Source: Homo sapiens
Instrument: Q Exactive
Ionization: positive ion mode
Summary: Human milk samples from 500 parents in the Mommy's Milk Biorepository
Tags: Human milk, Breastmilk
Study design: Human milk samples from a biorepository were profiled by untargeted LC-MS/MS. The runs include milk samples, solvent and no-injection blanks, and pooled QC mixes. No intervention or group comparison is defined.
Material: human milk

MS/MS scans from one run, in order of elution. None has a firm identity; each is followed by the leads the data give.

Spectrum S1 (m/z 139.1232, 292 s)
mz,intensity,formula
139.1231,100,C8H15N2+ (precursor)
74.0968,35,C4H12N+
122.0602,17,
98.0966,13,C6H12N+
94.0653,10,C6H8N+
97.0762,9,C5H9N2+
116.9721,9,
70.0655,8,C4H8N+
121.0761,6,
111.0917,6,C6H11N2+
Which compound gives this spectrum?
Tentative composition C8H15N2+. Estimated probability 0.85.

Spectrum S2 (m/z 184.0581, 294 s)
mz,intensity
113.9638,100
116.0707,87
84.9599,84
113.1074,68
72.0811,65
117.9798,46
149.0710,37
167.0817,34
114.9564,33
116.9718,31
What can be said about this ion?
Tentative composition C6H11NNaO4+. Much of the strong signal is not assigned to this ion.

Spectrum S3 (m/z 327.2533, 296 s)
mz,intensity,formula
57.0704,100,C4H9+
81.0701,60,C6H9+
95.0856,59,C7H11+
127.1118,59,C8H15O+
109.1013,49,C8H13+
327.2527,45,C19H35O4+ (precursor)
83.0857,40,C6H11+
97.1013,37,C7H13+
121.1011,33,C9H13+
67.0546,31,C5H7+
What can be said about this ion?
Tentatively the lipid MG 16:1;O (C19H36O5, [M+H-H2O]+). Estimated probability 0.55.

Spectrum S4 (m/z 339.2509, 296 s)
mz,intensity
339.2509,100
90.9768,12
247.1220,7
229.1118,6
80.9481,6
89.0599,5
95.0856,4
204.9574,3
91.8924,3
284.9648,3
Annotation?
Ion formula C18H36NaO4+; adduct and structure open. This ion alone may not settle the call.

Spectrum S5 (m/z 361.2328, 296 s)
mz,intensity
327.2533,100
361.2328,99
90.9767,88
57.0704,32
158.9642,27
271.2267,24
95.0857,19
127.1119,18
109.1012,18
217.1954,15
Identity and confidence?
Fragments with one fitting formula: 127.1119 C8H15O+, 109.1012 C8H13+, 95.0857 C7H11+.

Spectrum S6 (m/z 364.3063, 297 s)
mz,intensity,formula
90.9767,100,
237.2214,45,C16H29O+
219.2111,39,C16H27+
135.1169,38,C10H15+
121.1012,38,C9H13+
329.2693,33,C19H37O4+
91.8922,33,
149.1327,33,C11H17+
311.2586,26,C19H35O3+
81.0701,22,C6H9+
Identity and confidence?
Tentative composition C19H42NO5+. This scan alone may not settle the call. Estimated probability 0.81.

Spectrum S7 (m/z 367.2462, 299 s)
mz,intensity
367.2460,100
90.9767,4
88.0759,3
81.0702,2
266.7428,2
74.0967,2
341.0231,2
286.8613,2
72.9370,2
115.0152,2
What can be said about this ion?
Tentative composition C19H36NaO5+. This ion alone may not settle the call.

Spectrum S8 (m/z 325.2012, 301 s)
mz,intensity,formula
237.1123,100,C13H17O4+
209.1174,87,C12H17O3+
269.1385,21,C14H21O5+
238.1157,16,
210.1207,12,
293.1750,9,C17H25O4+
57.0703,7,C4H9+
153.0547,5,C8H9O3+
325.2011,5,C18H29O5+ (precursor)
111.0442,4,
Identity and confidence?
Ion C18H29O5+, likely [M+H]+ of C18H28O5; structure open. Estimated probability 0.83.

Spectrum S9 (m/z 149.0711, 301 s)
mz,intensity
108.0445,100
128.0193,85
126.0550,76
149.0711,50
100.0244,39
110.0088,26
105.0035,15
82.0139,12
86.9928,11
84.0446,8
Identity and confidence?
Tentative composition C8H9N2O+. Much of the strong signal is not assigned to this ion.

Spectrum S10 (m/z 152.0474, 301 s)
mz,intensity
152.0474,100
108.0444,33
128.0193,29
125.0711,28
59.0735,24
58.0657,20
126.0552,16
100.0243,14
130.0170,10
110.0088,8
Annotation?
Fragments with one fitting formula: 108.0444 C6H6NO+.

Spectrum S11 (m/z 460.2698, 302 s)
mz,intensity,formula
133.0649,100,C9H9O+
119.0857,40,C9H11+
281.1389,15,C15H21O5+
135.0805,13,C9H11O+
134.0683,9,
107.0856,6,C8H11+
95.0492,5,C6H7O+
120.0888,5,
151.0756,3,
131.0701,3,
Annotation?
Tentative composition C26H38NO6+. Estimated probability 0.84.

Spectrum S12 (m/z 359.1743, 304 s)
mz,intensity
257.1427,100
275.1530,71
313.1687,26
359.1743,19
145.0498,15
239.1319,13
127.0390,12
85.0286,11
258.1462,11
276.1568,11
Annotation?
Neutral losses: CH2O2 to 313.1687. Fragments with one fitting formula: 145.0498 C6H9O4+, 127.0390 C6H7O3+, 85.0286 C4H5O2+. Tentative formulas, best first: C14H33O6P2+, score 0.11.

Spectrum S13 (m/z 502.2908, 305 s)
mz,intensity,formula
120.9662,100,
164.0084,85,C2H8NNaO4P+
339.2896,53,C21H39O3+
459.2486,26,C21H41NaO7P+
95.0856,16,C7H11+
340.2928,13,
81.0701,10,C6H9+
69.0702,9,C5H9+
502.2903,8,C23H46NNaO7P+ (precursor)
109.1013,8,C8H13+
Identity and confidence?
Ion formula C23H46NNaO7P+; adduct and structure open. Likely class: Glycerophospholipids. Estimated probability 1.00.

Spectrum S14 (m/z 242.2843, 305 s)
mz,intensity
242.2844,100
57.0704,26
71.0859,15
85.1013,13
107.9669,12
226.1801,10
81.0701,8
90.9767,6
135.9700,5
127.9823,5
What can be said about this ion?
Ion formula C16H36N+; adduct and structure open.

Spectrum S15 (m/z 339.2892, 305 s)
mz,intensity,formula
74.0968,100,
339.2898,41,C21H39O3+ (precursor)
296.2954,26,
95.0856,25,C7H11+
81.0701,24,C6H9+
83.0857,21,C6H11+
67.0546,19,C5H7+
69.0702,18,C5H9+
93.0701,17,C7H9+
57.0340,15,C3H5O+
Best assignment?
Tentative composition C21H39O3+. Estimated probability 0.50.

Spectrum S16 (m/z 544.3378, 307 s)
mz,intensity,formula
146.9819,100,C2H5NaO4P+
86.0966,45,C5H12N+
184.0734,32,
339.2901,26,C21H39O3+
95.0856,21,C7H11+
485.2646,17,C23H43NaO7P+
104.1071,14,C5H14NO+
97.1013,13,C7H13+
69.0703,11,C5H9+
91.8924,10,
Identity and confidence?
Likely the lipid LPC 18:1 (C26H52NO7P, [M+Na]+). Estimated probability 0.87.

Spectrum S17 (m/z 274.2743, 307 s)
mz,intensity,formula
274.2743,100,C16H36NO2+ (precursor)
57.0704,43,C4H9+
257.2113,31,
95.0856,29,C7H11+
109.1013,22,C8H13+
71.0859,22,C5H11+
85.1014,18,C6H13+
83.0858,11,C6H11+
183.1746,11,
81.0701,9,C6H9+
Identity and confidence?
Tentatively the lipid FA 16:0 (C16H32O2, [M+NH4]+). Estimated probability 0.68.

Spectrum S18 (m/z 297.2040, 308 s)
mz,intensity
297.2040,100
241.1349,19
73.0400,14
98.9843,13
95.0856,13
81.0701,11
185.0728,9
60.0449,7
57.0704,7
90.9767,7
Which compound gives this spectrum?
Tentative composition C15H30NaO4+.

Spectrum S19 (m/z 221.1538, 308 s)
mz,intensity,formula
57.0704,100,C4H9+ from *C(C)(C)C
119.0493,49,C8H7O+
90.9767,49,
178.1226,39,
58.0656,34,
165.0911,18,C10H13O2+ from *C1=CC(=O)C=C(C(C)(C)C)C1=O
91.0543,14,C7H7+
149.0236,11,
177.0548,10,
59.0735,9,
What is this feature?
Likely 2,6-Di-tert-butyl-1,4-benzoquinone, CC(C)(C)C1=CC(=O)C=C(C(C)(C)C)C1=O (C14H20O2, [M+H]+). Estimated probability 0.81.
Ranked candidates for C14H20O2 [M+H]+: 2,6-Di-tert-butyl-1,4-benzoquinone, CC(C)(C)C1=CC(=O)C=C(C(C)(C)C)C1=O (81%); CC(C)(C)C1=CC(=O)C(C(C)(C)C)=CC1=O (7%); not listed (12%)

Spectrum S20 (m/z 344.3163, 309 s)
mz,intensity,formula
88.0759,100,C4H10NO+
283.2633,36,C18H35O2+
344.3161,31,C20H42NO3+ (precursor)
106.0864,21,C4H12NO2+
70.0655,10,C4H8N+
284.2672,7,
89.0793,4,
163.0272,3,
162.0306,3,
57.0704,2,
What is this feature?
[M+H]+ of C20H41NO3; a weak lead is N,N-bis(2-hydroxyethyl)hexadecanamide, CCCCCCCCCCCCCCCC(=O)N(CCO)CCO or something close to it. Likely class: Fatty Acyls. Estimated probability 0.66.
Ranked candidates for C20H41NO3 [M+H]+: N,N-bis(2-hydroxyethyl)hexadecanamide, CCCCCCCCCCCCCCCC(=O)N(CCO)CCO (66%); 2-(2-hydroxyethylamino)ethyl hexadecanoate, CCCCCCCCCCCCCCCC(=O)OCCNCCO (in silico) (4%); not listed (30%)

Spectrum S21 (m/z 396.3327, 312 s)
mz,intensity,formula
89.0598,100,C4H9O2+
133.0861,41,C6H13O3+
85.1014,24,C6H13+
71.0859,19,C5H11+
239.1490,18,C10H23O6+
379.3068,16,C20H43O6+
57.0704,15,C4H9+
71.0607,9,
72.0448,8,
177.1125,7,C8H17O4+
Which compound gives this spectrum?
[M+NH4]+ of C20H42O6; a weak lead is 2-[2-[2-[2-(2-decoxyethoxy)ethoxy]ethoxy]ethoxy]ethanol, CCCCCCCCCCOCCOCCOCCOCCOCCO or something close to it. Estimated probability 0.50.
Ranked candidates for C20H42O6 [M+NH4]+: 2-[2-[2-[2-(2-decoxyethoxy)ethoxy]ethoxy]ethoxy]ethanol, CCCCCCCCCCOCCOCCOCCOCCOCCO (50%); CCCCC(C)CCCCOCCOCCOCCOCCOCCO (6%); CCCCCCC(C)CCOCCOCCOCCOCCOCCO (5%); CC(C)CCCCCCCOCCOCCOCCOCCOCCO (4%); CCCCCC(C)CCCOCCOCCOCCOCCOCCO (4%); not listed (31%)

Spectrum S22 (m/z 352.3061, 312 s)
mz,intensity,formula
89.0598,100,
80.9481,34,
57.0704,31,C4H9+
90.9766,31,
195.1230,30,C8H19O5+
133.0861,26,
85.1013,26,C6H13+
71.0859,23,C5H11+
335.2794,18,C18H39O5+
158.9642,15,
Best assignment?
[M+NH4]+ of C18H38O5; a weak lead is 2-[2-[2-(2-decoxyethoxy)ethoxy]ethoxy]ethanol, CCCCCCCCCCOCCOCCOCCOCCO or something close to it. Estimated probability 0.60.
Ranked candidates for C18H38O5 [M+NH4]+: 2-[2-[2-(2-decoxyethoxy)ethoxy]ethoxy]ethanol, CCCCCCCCCCOCCOCCOCCOCCO (60%); 2-[2-[2-[2-(8-methylnonoxy)ethoxy]ethoxy]ethoxy]ethanol, CC(C)CCCCCCCOCCOCCOCCOCCO (7%); not listed (33%)

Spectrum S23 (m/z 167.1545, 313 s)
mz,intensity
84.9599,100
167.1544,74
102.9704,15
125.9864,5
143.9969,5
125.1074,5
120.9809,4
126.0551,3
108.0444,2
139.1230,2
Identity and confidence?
Tentative composition C10H19N2+. This spectrum alone may not be enough to confirm it. Much of the strong signal is not assigned to this ion.

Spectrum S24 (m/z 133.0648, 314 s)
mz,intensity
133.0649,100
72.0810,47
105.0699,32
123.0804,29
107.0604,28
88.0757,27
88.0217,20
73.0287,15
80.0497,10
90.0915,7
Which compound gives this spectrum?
Ion formula C9H9O+; adduct and structure open.

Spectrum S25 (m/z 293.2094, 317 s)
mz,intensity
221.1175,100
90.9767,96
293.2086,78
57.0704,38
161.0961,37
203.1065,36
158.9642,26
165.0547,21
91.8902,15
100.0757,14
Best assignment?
Ion formula C16H30NaO3+; adduct and structure open. This ion alone may not settle the call. Much of the strong signal is not assigned to this ion.

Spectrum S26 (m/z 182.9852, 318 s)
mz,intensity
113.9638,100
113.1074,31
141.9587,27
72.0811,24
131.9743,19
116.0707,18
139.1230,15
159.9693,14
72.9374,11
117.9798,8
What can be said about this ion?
Likely inorganic or metal-containing ion. Estimated probability 0.80.

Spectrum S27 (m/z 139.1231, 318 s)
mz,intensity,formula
139.1231,100,C8H15N2+ (precursor)
74.0968,25,C4H12N+
98.0965,11,C6H12N+
116.9721,10,
94.0653,9,C6H8N+
122.0603,9,
111.0918,9,C6H11N2+
121.0763,8,
97.0761,8,C5H9N2+
113.9638,7,
What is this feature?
Tentative composition C8H15N2+. Estimated probability 0.88.

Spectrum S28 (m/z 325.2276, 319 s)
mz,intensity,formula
325.2277,100,C21H29N2O+ (precursor)
176.1072,87,C11H14NO+
179.0857,15,C14H11+
85.0285,12,
91.0391,10,
221.1174,9,
98.9844,9,
281.1657,8,C18H21N2O+
91.8913,7,
250.8954,7,
Which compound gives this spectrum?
Tentative composition C21H29N2O+. Estimated probability 0.55.

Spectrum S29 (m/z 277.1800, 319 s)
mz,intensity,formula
161.0962,100,C11H13O+
221.1174,89,C13H17O3+
57.0704,83,C4H9+
165.0548,54,C9H9O3+
203.1066,48,C13H15O2+
80.9481,33,
175.1117,26,C12H15O+
179.1070,24,C11H15O2+
149.0234,16,C8H5O3+
81.0701,14,C6H9+
Which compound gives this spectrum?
Ion C17H25O3+, likely [M+H]+ of C17H24O3; structure open. Estimated probability 0.87.

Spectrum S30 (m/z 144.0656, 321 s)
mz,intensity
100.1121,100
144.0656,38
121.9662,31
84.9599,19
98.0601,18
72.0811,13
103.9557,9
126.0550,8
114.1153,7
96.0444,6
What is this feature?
Ion formula C6H10NO3+; adduct and structure open. This ion alone may not settle the call. Much of the strong signal is not assigned to this ion.

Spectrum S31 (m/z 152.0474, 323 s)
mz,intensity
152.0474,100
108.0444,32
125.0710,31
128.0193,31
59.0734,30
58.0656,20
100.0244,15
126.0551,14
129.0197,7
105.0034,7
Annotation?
Ion formula C6H11KNO+; adduct and structure open. This ion alone may not settle the call.

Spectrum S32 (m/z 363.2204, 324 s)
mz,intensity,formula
73.0287,100,C3H5O2+
105.0006,83,C3H5O2S+
57.0704,55,C4H9+
71.0859,45,C5H11+
85.1014,29,C6H13+
177.0218,18,C6H9O4S+
55.0184,11,C3H3O+
90.9767,7,
74.0321,3,
99.1168,3,
What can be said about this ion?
Tentative composition C18H35O5S+. Estimated probability 0.80.
Ranked candidates for C18H34O5S [M+H]+: CCCCCCCCCCCCOC(=O)CCS(=O)CCC(=O)O (in silico) (17%); not listed (83%)

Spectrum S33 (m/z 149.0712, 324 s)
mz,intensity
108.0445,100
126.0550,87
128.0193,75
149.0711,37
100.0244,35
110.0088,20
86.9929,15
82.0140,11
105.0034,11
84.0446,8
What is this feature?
Tentative composition C8H9N2O+. Much of the strong signal is not assigned to this ion.

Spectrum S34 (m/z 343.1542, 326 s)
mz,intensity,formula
163.0755,100,C10H11O2+
105.0336,88,C7H5O+
164.0788,13,
106.0368,6,
85.0285,5,C4H5O2+
88.0758,4,
91.0391,3,
89.0599,3,
80.9482,3,
91.8925,3,
Which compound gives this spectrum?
[M+H]+ of C20H22O5; best candidate, uncertain: Di(propylene glycol) dibenzoate, CC(COCC(C)OC(=O)c1ccccc1)OC(=O)c1ccccc1. Likely class: Benzene and substituted derivatives. Estimated probability 0.60.
Ranked candidates for C20H22O5 [M+H]+: Di(propylene glycol) dibenzoate, CC(COCC(C)OC(=O)c1ccccc1)OC(=O)c1ccccc1 (60%); 2-(2-benzoyloxypropoxy)propyl benzoate, CC(COC(=O)c1ccccc1)OCC(C)OC(=O)c1ccccc1 (11%); 3-(3-benzoyloxypropoxy)propyl benzoate, O=C(OCCCOCCCOC(=O)c1ccccc1)c1ccccc1 (10%); 2-(1-benzoyloxypropan-2-yloxy)propyl benzoate, CC(COC(=O)c1ccccc1)OC(C)COC(=O)c1ccccc1 (9%); not listed (10%)
